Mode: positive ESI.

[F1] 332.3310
91.0546|56 [C7H7+]
240.2682|32 [C16H34N+ (C7H8 lost)]
332.3308|100 [C23H42N+ (precursor)]
Call: Benzyl-dimethyl-tetradecylammonium, CCCCCCCCCCCCCC[N+](C)(C)Cc1ccccc1 or a close isomer (C23H42N, [M]+). Likely class: Benzene and substituted derivatives. Retention time: 10.4 min.
Possible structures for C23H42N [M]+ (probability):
  Benzyl-dimethyl-tetradecylammonium, CCCCCCCCCCCCCC[N+](C)(C)Cc1ccccc1 97%
  none of these 3%

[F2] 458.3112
85.1019|15 [C6H13+]
87.0446|91 [C4H7O2+]
89.0601|31
93.0703|18 [C7H9+]
95.0860|12 [C7H11+]
103.0393|100 [C4H7O3+]
109.0652|22 [C7H9O+]
109.1019|13 [C8H13+]
121.0651|67 [C8H9O+]
123.0804|12 [C8H11O+]
131.0706|25 [C6H11O3+]
133.0864|13
135.0805|63 [C9H11O+]
147.0807|16 [C10H11O+]
149.0957|31 [C10H13O+]
159.0813|15 [C11H11O+]
161.0964|12 [C11H13O+]
165.0911|46 [C10H13O2+]
177.0912|23 [C11H13O2+]
179.1071|21 [C11H15O2+]
197.1171|69 [C11H17O3+]
209.1169|27 [C12H17O3+]
233.1910|12 [C16H25O+]
247.2057|13 [C17H27O+]
265.1429|24
283.1539|23 [C15H23O5+]
291.2317|37 [C19H31O2+]
329.1597|71 [C16H25O7+]
Call: C24H44NO7+; most likely C24H40O7 as [M+NH4]+. No structure assigned. Retention time: 10.4 min.
Possible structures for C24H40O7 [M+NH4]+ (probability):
  CC(C)(C)CC(C)(C)c1ccc(OCCOCCOCCOCCOCC(=O)O)cc1 (in silico) 12%
  CCCCCC(C)(C)c1ccc(OCCOCCOCCOCCOCC(=O)O)cc1 10%
  none of these 78%

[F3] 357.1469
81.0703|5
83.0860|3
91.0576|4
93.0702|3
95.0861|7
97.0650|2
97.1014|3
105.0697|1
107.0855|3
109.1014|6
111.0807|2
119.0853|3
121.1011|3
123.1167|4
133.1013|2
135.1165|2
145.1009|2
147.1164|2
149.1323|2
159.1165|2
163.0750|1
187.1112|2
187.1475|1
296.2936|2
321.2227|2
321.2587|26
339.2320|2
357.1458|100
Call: Low-mass fragments fit 159.1165 C12H15+, 149.1323 C11H17+, 145.1009 C11H13+, 133.1013 C10H13+, 123.1167 C9H15+, 121.1011 C9H13+, 119.0853 C9H11+, 111.0807 C7H11O+, 109.1014 C8H13+, 107.0855 C8H11+, 105.0697 C8H9+, 97.1014 C7H13+, 97.0650 C6H9O+, 95.0861 C7H11+, 93.0702 C7H9+, 83.0860 C6H11+, 81.0703 C6H9+. Retention time: 10.4 min.

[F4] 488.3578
87.0445|7 [C4H7O2+]
89.0602|100
93.0704|7 [C7H9+]
121.0650|63 [C8H9O+]
133.0860|72
147.0805|16 [C10H11O+]
163.1118|3
165.0910|52 [C10H13O2+]
177.1123|21
191.1067|3
209.1172|19 [C12H17O3+]
233.1899|32 [C16H25O+ (*CCOc1ccc(C(C)(C)CC(C)(C)C)cc1)]
271.1544|7 [C14H23O5+]
277.2161|46
315.1801|6 [C16H27O6+]
321.2426|6
359.2063|82 [C18H31O7+ (*c1ccc(OCCOCCOCCOCCOCCOCCO)cc1)]
471.3316|38 [C26H47O7+ (NH3 lost)]
Call: Likely CC(C)(C)CC(C)(C)c1ccc(OCCOCCOCCOCCOCCOCCO)cc1 (C26H46O7, [M+NH4]+). Likely class: Benzene and substituted derivatives. Retention time: 10.4 min.
Possible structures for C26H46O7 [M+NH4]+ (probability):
  CC(C)(C)CC(C)(C)c1ccc(OCCOCCOCCOCCOCCOCCO)cc1 78%
  none of these 22%

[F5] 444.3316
83.0861|9 [C6H11+]
87.0446|3
89.0602|65
93.0703|8 [C7H9+]
98.9845|5
101.0964|9 [C6H13O+]
121.0649|64 [C8H9O+]
133.0859|53
143.0104|5
147.0804|10 [C10H11O+]
165.0910|45 [C10H13O2+]
177.1124|7
199.0729|45
209.1171|20 [C12H17O3+]
227.1276|5 [C12H19O4+]
233.1898|17 [C16H25O+]
271.1539|4
277.2160|19
299.1616|33
315.1799|100 [C16H27O6+]
399.2505|18
427.3053|25 [C24H43O6+ (NH3 lost)]
Call: Tentatively CC(C)(C)CC(C)(C)c1ccc(OCCOCCOCCOCCOCCO)cc1 or a related isomer (C24H42O6, [M+NH4]+). Likely class: Benzene and substituted derivatives. Retention time: 10.4 min.
Possible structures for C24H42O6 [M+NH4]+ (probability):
  CC(C)(C)CC(C)(C)c1ccc(OCCOCCOCCOCCOCCO)cc1 35%
  none of these 65%

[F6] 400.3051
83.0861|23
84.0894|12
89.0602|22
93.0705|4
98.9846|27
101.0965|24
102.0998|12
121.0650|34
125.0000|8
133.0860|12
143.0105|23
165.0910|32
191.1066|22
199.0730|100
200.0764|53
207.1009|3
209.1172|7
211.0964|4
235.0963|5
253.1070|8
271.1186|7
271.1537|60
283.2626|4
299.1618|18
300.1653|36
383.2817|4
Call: C22H42NO5+; most likely C22H38O5 as [M+NH4]+. No structure assigned. Some main peaks are unassigned, so the spectrum may be mixed. Retention time: 10.4 min.

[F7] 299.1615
81.0705|16 [C6H9+]
83.0861|15 [C6H11+]
93.0704|6 [C7H9+]
95.0860|21 [C7H11+]
97.0653|6 [C6H9O+]
97.1015|12 [C7H13+]
101.0966|9 [C6H13O+]
107.0858|8 [C8H11+]
109.1015|18 [C8H13+]
119.0859|8 [C9H11+]
121.1014|8 [C9H13+]
123.1170|7 [C9H15+]
127.1115|8 [C8H15O+]
133.1012|15 [C10H13+]
147.0807|10 [C10H11O+]
147.1175|6 [C11H15+]
155.0853|23 [C12H11+]
159.1167|18 [C12H15+]
173.1326|9 [C13H17+]
183.1175|6 [C14H15+]
197.1328|15 [C15H17+]
199.0730|22
211.1483|39 [C16H19+ (C3H4O3 lost)]
246.2299|8
253.1949|100
264.2405|8
281.1911|7
299.1635|11 [C19H23O3+ (precursor)]
Call: Ion formula probably C19H23O3+. Retention time: 10.4 min.

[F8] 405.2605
109.1015|19 [C8H13+]
127.1119|21 [C8H15O+]
149.0234|100 [C8H5O3+]
167.0339|8 [C8H7O4+]
405.2624|17 [C22H38NaO5+ (precursor)]
Call: Tentatively Triton X-45(n=4), CC(C)(C)CC(C)(C)c1ccc(OCCOCCOCCOCCO)cc1 or a related isomer (C22H38O5, [M+Na]+). Likely class: Benzene and substituted derivatives. Another ion of the same compound would help confirm this. Retention time: 10.4 min.

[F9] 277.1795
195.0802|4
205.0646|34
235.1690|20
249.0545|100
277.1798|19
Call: Composition C17H25O3+; not identified further. This scan alone may not settle the call. Some main peaks are unassigned, so the spectrum may be mixed. Retention time: 10.4 min.

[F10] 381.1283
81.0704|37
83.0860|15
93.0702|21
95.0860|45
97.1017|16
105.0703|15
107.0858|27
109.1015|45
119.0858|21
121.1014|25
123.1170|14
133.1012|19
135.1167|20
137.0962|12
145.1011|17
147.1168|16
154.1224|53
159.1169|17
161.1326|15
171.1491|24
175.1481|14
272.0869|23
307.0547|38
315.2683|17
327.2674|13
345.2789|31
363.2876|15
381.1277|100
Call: Low-mass fragments fit 171.1491 C9H19N2O+, 161.1326 C12H17+, 159.1169 C12H15+, 154.1224 C9H16NO+, 147.1168 C11H15+, 145.1011 C11H13+, 137.0962 C9H13O+, 135.1167 C10H15+, 133.1012 C10H13+, 123.1170 C9H15+, 121.1014 C9H13+, 119.0858 C9H11+, 109.1015 C8H13+, 107.0858 C8H11+, 105.0703 C8H9+, 97.1017 C7H13+, 95.0860 C7H11+, 93.0702 C7H9+, 83.0860 C6H11+, 81.0704 C6H9+. Retention time: 10.4 min.

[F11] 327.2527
79.0547|6 [C6H7+]
81.0704|16 [C6H9+]
83.0861|12 [C6H11+]
89.0603|13
91.0546|6 [C7H7+]
93.0703|15 [C7H9+]
95.0164|7
95.0859|25 [C7H11+]
97.1018|10 [C7H13+]
105.0703|9 [C8H9+]
107.0858|16 [C8H11+]
109.1015|15 [C8H13+]
119.0857|13 [C9H11+]
121.1015|22 [C9H13+]
123.0808|8 [C8H11O+]
123.1172|7 [C9H15+]
133.1014|14 [C10H13+]
135.0812|6 [C9H11O+]
135.1171|15 [C10H15+]
137.1325|6 [C10H17+]
147.1166|11 [C11H15+]
149.1323|7 [C11H17+]
159.1167|5 [C12H15+]
161.1329|7 [C12H17+]
291.2321|24 [C19H31O2+ (2 H2O lost)]
309.1876|6
310.3102|46
327.2531|100 [C19H35O4+ (precursor)]
Call: Composition C19H35O4+; not identified further. Retention time: 10.5 min.

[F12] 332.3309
91.0547|43 [C7H7+]
240.2684|27 [C16H34N+ (C7H8 lost)]
332.3309|100 [C23H42N+ (precursor)]
Call: Benzyl-dimethyl-tetradecylammonium, CCCCCCCCCCCCCC[N+](C)(C)Cc1ccccc1 or a close isomer (C23H42N, [M]+). Likely class: Benzene and substituted derivatives. Retention time: 10.5 min.
Possible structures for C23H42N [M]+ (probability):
  Benzyl-dimethyl-tetradecylammonium, CCCCCCCCCCCCCC[N+](C)(C)Cc1ccccc1 97%
  none of these 3%

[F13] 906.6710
87.0445|6 [C4H7O2+]
97.0651|7 [C6H9O+]
99.0808|10 [C6H11O+]
101.0967|6 [C6H13O+]
115.0757|32 [C6H11O2+]
117.0913|100 [C6H13O2+]
157.1224|5 [C9H17O2+]
175.1329|39 [C9H19O3+]
233.1749|16 [C12H25O4+]
Call: Likely CC(O)COC(C)COC(C)COC(C)COC(C)COC(C)COC(C)COC(C)COC(C)COC(C)COC(C)COC(C)COC(C)COC(C)COC(C)CO (C45H92O16, [M+NH4]+). Likely class: Organooxygen compounds. Retention time: 10.5 min.
Possible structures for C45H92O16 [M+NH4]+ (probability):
  CC(O)COC(C)COC(C)COC(C)COC(C)COC(C)COC(C)COC(C)COC(C)COC(C)COC(C)COC(C)COC(C)COC(C)COC(C)CO 77%
  none of these 23%

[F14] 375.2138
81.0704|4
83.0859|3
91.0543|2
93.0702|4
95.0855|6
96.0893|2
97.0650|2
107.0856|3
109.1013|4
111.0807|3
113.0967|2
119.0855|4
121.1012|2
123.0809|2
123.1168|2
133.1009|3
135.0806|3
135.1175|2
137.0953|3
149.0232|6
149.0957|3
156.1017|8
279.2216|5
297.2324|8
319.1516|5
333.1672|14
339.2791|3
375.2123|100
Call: Losses from the precursor: C3H6 to 333.1672, C4H8 to 319.1516. Low-mass fragments fit 156.1017 C8H14NO2+, 149.0232 C8H5O3+, 135.1175 C10H15+, 135.0806 C9H11O+, 133.1009 C10H13+, 123.1168 C9H15+, 123.0809 C8H11O+, 121.1012 C9H13+, 119.0855 C9H11+, 113.0967 C7H13O+, 111.0807 C7H11O+, 109.1013 C8H13+, 107.0856 C8H11+, 97.0650 C6H9O+, 95.0855 C7H11+, 93.0702 C7H9+, 91.0543 C7H7+, 83.0859 C6H11+, 81.0704 C6H9+. Often a marker: 149.0232 (phthalate), 91.0543 (benzyl or tropylium); isomers are possible. Retention time: 10.5 min.

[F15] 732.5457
85.1018|4 [C6H13+]
87.0446|14 [C4H7O2+]
89.0602|100 [C4H9O2+]
103.0394|18 [C4H7O3+]
117.0912|4 [C6H13O2+]
131.0703|5 [C6H11O3+]
133.0860|71 [C6H13O3+]
177.1122|18 [C8H17O4+]
221.1388|4
547.3323|7 [C24H51O13+]
Call: Tentatively CCCCCCCCCCCCOCCOCCOCCOCCOCCOCCOCCOCCOCCOCCOCCOCCO or a related isomer (C36H74O13, [M+NH4]+). Likely class: Organooxygen compounds. Retention time: 10.5 min.
Possible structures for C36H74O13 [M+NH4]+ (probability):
  CCCCCCCCCCCCOCCOCCOCCOCCOCCOCCOCCOCCOCCOCCOCCOCCO 53%
  none of these 47%

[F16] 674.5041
85.1017|18 [C6H13+]
87.0446|10 [C4H7O2+]
89.0602|100 [C4H9O2+]
97.1015|3
117.0914|8 [C6H13O2+]
133.0860|57 [C6H13O3+]
177.1121|17 [C8H17O4+]
221.1387|3
243.2319|4 [C15H31O2+]
287.2581|4
Call: Tentatively CCCCCCCCCCCOCCOCCOCCOCCOCCOCCOCCOCCOCCOCCOCCO or a related isomer (C33H68O12, [M+NH4]+). Likely class: Organooxygen compounds. Retention time: 10.5 min.
Possible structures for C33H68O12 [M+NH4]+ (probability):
  CCCCCCCCCCCOCCOCCOCCOCCOCCOCCOCCOCCOCCOCCOCCO 62%
  none of these 38%

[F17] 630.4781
85.1017|18 [C6H13+]
87.0446|8 [C4H7O2+]
89.0602|100 [C4H9O2+]
97.1017|4
117.0912|9 [C6H13O2+]
133.0860|55 [C6H13O3+]
177.1121|15 [C8H17O4+]
221.1384|3
243.2316|6 [C15H31O2+]
287.2579|4 [C17H35O3+]
613.4514|4 [C31H65O11+ (NH3 lost)]
Call: Tentatively CCCCCCCCCCCOCCOCCOCCOCCOCCOCCOCCOCCOCCOCCO or a related isomer (C31H64O11, [M+NH4]+). Likely class: Organooxygen compounds. Retention time: 10.5 min.
Possible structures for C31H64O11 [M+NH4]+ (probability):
  CCCCCCCCCCCOCCOCCOCCOCCOCCOCCOCCOCCOCCOCCO 58%
  none of these 42%

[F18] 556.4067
85.1017|9 [C6H13+]
87.0446|9 [C4H7O2+]
89.0602|100 [C4H9O2+]
103.0393|34 [C4H7O3+]
103.0757|5 [C5H11O2+]
131.0703|4
133.0859|63 [C6H13O3+]
147.0651|3
177.1120|18 [C8H17O4+]
283.1750|3
371.2273|24 [C16H35O9+]
Call: C27H58NO10+; most likely C27H54O10 as [M+NH4]+. No structure assigned. Likely class: Carboxylic acids and derivatives. Retention time: 10.6 min.
Possible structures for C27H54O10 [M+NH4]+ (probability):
  CCCCCCCCCCCOCCOCCOCCOCCOCCOCCOCCOCC(=O)O 45%
  none of these 55%

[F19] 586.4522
85.1017|20 [C6H13+]
87.0446|7 [C4H7O2+]
89.0602|100 [C4H9O2+]
97.1016|4
117.0912|8 [C6H13O2+]
133.0860|56 [C6H13O3+]
177.1121|15 [C8H17O4+]
221.1381|3
243.2317|7 [C15H31O2+]
287.2578|4 [C17H35O3+]
569.4260|5 [C29H61O10+ (NH3 lost)]
Call: [M+NH4]+ of C29H60O10; probably CCCCCCCCCCCOCCOCCOCCOCCOCCOCCOCCOCCOCCO or a near isomer. Likely class: Organooxygen compounds. Retention time: 10.6 min.
Possible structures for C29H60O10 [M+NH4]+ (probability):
  CCCCCCCCCCCOCCOCCOCCOCCOCCOCCOCCOCCOCCO 70%
  none of these 30%

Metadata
Source given for the study: environmental samples
Mass spectrometer: Q Exactive
Sample: setting: reef; material: seawater dissolved organic matter; method: C18 reverse phase, Q Exactive; depth (m): 10; extract: solid phase extraction (PPL), methanol elution
Project: DOM samples from Aruba 2019
